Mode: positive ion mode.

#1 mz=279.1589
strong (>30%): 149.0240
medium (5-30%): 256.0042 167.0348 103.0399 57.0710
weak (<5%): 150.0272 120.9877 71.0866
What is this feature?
Low-mass fragments fit 103.0399 C4H7O3+, 57.0710 C4H9+. RT 9.7 min.

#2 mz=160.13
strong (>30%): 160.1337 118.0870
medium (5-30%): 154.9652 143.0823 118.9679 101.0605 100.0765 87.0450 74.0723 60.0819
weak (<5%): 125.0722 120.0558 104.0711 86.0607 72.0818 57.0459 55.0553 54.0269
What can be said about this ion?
Unknown. RT 9.6 min.

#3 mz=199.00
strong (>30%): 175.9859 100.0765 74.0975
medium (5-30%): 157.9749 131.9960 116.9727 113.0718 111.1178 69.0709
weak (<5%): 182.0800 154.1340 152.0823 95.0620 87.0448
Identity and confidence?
Reads as metal adduct ion. RT 9.7 min.

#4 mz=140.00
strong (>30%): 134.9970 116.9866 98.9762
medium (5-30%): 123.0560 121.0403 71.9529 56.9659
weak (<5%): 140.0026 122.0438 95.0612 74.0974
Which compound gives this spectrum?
Reads as inorganic or metal-containing ion. RT 9.7 min.

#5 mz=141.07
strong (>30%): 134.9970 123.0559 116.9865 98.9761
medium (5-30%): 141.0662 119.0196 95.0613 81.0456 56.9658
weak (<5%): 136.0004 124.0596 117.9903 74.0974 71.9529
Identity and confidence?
No annotation. RT 9.6 min.

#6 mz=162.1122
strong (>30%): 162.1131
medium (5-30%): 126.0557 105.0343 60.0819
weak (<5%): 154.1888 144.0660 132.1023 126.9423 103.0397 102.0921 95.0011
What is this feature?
Low-mass fragments fit 103.0397 C4H7O3+, 102.0921 C5H12NO+. RT 9.7 min.

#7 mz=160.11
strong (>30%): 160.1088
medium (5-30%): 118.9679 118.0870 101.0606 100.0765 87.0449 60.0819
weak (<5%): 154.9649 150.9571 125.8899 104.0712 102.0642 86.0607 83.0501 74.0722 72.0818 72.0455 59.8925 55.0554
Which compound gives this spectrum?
Low-mass fragments fit 118.0870 C5H12NO2+, 104.0712 C4H10NO2+, 101.0606 C5H9O2+, 100.0765 C5H10NO+, 87.0449 C4H7O2+, 86.0607 C4H8NO+, 83.0501 C5H7O+, 74.0722 C2H8N3+, 72.0818 C4H10N+, 60.0819 C3H10N+. RT 9.7 min.

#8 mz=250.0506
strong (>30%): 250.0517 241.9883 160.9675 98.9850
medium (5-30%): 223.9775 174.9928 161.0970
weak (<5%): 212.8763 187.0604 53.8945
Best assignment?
Reads as inorganic or metal-containing ion. RT 9.7 min.

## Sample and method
Source: Mycobacterium_sp
Acquired on: Q Exactive
Preparation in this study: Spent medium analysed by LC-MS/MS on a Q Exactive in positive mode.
Sample: material: spent medium; strain: URHB0044; method: Q Exactive, positive mode, LC-MS/MS; treatment: bacterial isolate incubation in plant exudates
Study: Avena isolates exudates uptake
